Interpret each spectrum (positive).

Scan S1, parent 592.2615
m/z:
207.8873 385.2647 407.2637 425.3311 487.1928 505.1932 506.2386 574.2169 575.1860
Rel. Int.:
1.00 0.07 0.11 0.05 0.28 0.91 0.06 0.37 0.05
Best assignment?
Composition C28H44NNaO9P+; not identified further. This scan alone may not settle the call. Much of the strong signal is not assigned to this ion. Observed at 11.8 min.

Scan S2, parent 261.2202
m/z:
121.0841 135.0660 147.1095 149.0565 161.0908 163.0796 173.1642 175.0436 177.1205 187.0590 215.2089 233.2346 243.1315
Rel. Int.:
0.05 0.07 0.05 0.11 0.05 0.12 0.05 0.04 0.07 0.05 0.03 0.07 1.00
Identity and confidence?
Composition C18H29O+; not identified further. This scan alone may not settle the call. Much of the strong signal is not assigned to this ion. Observed at 11.8 min.

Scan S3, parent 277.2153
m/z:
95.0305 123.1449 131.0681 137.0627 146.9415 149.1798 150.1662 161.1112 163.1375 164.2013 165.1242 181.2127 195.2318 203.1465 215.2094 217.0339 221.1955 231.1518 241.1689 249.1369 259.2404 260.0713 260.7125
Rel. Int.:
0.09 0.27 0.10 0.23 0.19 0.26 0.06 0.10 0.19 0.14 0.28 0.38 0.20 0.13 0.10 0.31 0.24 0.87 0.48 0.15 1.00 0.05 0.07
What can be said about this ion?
Tentative composition C18H29O2+. This scan alone may not settle the call. Much of the strong signal is not assigned to this ion. Observed at 12.0 min.

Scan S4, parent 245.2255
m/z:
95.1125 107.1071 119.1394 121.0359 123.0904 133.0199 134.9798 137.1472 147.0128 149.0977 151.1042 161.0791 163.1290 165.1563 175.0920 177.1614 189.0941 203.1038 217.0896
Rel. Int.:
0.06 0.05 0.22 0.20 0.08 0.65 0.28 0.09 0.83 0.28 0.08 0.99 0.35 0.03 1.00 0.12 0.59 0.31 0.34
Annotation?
Composition C18H29+; not identified further. This scan alone may not settle the call. Much of the strong signal is not assigned to this ion. Observed at 11.4 min.

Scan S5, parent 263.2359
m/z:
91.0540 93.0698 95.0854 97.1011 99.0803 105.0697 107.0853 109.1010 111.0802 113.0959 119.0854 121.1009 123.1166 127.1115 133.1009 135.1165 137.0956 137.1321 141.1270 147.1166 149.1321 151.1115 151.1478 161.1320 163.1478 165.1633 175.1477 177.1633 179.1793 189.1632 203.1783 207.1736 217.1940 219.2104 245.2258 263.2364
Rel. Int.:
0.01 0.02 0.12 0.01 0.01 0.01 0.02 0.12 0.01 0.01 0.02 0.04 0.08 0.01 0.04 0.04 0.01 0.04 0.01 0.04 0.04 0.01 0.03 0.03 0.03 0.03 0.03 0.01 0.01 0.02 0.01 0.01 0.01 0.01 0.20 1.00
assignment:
- [C7H9+] [C7H11+] [C7H13+] [C6H11O+] [C8H9+] [C8H11+] [C8H13+] [C7H11O+] [C7H13O+] [C9H11+] [C9H13+] [C9H15+] [C8H15O+] [C10H13+] [C10H15+] [C9H13O+] [C10H17+] [C9H17O+] [C11H15+] [C11H17+] - [C11H19+] [C12H17+] [C12H19+] [C12H21+ (C6H10O lost)] [C13H19+ (C5H12O lost)] [C13H21+ (C5H10O lost)] [C13H23+ (C5H8O lost)] [C14H21+ (C4H10O lost)] - [C14H23O+ (C4H8 lost)] - - [C18H29+ (H2O lost)] [precursor]
What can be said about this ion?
Composition C18H31O+; not identified further. Likely class: Fatty Acyls. Observed at 12.0 min.

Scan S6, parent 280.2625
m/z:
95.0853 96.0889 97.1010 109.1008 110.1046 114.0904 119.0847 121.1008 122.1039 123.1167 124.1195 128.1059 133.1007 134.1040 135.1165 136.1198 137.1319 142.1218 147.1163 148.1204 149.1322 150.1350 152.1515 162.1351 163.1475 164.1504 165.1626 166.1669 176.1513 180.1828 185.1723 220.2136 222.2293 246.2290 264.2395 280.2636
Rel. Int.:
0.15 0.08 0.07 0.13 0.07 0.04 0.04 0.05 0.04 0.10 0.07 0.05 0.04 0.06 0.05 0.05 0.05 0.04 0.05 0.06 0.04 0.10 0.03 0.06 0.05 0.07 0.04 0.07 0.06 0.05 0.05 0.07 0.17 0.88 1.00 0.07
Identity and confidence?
Composition C18H34NO+; not identified further. This scan alone may not settle the call. Much of the strong signal is not assigned to this ion. Observed at 12.4 min.

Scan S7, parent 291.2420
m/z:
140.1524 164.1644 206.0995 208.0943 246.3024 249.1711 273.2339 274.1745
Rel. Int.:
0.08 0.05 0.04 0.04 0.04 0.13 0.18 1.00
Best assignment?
Tentative composition C18H31N2O+. This scan alone may not settle the call. Much of the strong signal is not assigned to this ion. Observed at 11.9 min.

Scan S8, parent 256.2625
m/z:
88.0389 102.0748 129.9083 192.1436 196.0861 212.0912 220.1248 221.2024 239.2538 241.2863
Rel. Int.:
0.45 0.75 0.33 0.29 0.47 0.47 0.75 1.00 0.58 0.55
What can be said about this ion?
Tentative composition C16H34NO+. This scan alone may not settle the call. Observed at 12.2 min.

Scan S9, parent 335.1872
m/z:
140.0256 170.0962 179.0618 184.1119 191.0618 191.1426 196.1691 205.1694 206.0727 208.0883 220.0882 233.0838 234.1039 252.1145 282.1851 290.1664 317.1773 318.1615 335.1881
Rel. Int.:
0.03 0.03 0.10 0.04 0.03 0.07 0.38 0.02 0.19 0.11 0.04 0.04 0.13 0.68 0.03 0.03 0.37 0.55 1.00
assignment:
[C7H7ClN+] [C12H12N+] [C11H12Cl+] [C13H14N+] [C12H12Cl+] [C13H19O+] [C12H22NO+] - [C12H13ClN+] [C12H15ClN+] [C13H15ClN+] [C13H14ClN2+] [C14H17ClN+] [C14H19ClNO+ (C5H9N lost)] - - [C19H26ClN2+ (H2O lost)] [C19H25ClNO+ (NH3 lost)] [precursor]
What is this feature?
C19H28ClN2O+; most likely C19H27ClN2O as [M+H]+. No structure assigned. Observed at 11.3 min.

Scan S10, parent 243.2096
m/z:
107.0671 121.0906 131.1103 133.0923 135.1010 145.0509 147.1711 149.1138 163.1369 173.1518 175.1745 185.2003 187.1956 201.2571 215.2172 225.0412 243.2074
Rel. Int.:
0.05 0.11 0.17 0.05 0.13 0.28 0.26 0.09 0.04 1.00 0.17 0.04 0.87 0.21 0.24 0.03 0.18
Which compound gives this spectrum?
Composition C18H27+; not identified further. Another ion of the same compound would help confirm this. Much of the strong signal is not assigned to this ion. Observed at 11.6 min.

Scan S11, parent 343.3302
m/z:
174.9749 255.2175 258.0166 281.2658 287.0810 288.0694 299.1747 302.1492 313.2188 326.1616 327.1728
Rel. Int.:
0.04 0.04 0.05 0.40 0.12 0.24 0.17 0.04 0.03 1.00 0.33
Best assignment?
Tentative composition C20H43N2O2+. This scan alone may not settle the call. Much of the strong signal is not assigned to this ion. Observed at 11.5 min.

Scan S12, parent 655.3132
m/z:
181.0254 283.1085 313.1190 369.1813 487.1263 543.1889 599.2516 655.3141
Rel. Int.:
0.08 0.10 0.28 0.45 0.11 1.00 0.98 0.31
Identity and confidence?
Mass differences fit C4H8 to 599.2516. Candidate ion formulas, none certain: C40H44N2NaO5+ (100% of fragment height). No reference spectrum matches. Observed at 12.4 min.

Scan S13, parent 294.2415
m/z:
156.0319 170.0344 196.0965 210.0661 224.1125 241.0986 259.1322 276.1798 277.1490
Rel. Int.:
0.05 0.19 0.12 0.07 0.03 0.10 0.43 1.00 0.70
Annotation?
Composition C18H32NO2+; not identified further. This scan alone may not settle the call. Much of the strong signal is not assigned to this ion. Observed at 12.2 min.

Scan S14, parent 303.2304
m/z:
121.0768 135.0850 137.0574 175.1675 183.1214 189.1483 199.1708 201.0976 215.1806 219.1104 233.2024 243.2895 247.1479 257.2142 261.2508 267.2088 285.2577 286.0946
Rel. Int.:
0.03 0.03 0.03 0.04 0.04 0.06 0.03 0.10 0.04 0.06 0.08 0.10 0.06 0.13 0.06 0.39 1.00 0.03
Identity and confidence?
Tentative composition C20H31O2+. Much of the strong signal is not assigned to this ion. Observed at 11.6 min.

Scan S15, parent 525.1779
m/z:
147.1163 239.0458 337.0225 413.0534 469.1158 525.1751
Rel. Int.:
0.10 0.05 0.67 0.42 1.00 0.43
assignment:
[C11H15+] [C11H12O4P+] [C11H15O8P2+] [C17H19O8P2+] [C21H27O8P2+ (C4H8 lost)] [precursor]
Annotation?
Tentative composition C25H35O8P2+. Observed at 12.1 min.
Chance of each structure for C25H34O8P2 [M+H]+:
- CC(C)(C)c1ccc(OP2(=O)OCC3(COP(=O)(Oc4ccccc4)OC3)CO2)c(C(C)(C)C)c1 (in silico) (13%)
- none of these (87%)

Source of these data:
Sample origin: Mus musculus
Mass spectrometer: LTQ Orbitrap Velos
Preparation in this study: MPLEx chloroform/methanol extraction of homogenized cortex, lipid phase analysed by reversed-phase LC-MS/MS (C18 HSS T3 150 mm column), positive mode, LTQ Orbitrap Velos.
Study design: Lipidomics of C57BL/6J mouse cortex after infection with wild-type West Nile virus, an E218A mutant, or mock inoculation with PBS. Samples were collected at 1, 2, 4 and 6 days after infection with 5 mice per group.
Sample: material: brain cortex; time: 1 days; treatment: West Nile virus E218A mutant; strain: C57BL/6J; extract: MPLEx chloroform/methanol, lipid phase; method: LC-MS/MS lipidomics, positive mode, C18 150 mm
Data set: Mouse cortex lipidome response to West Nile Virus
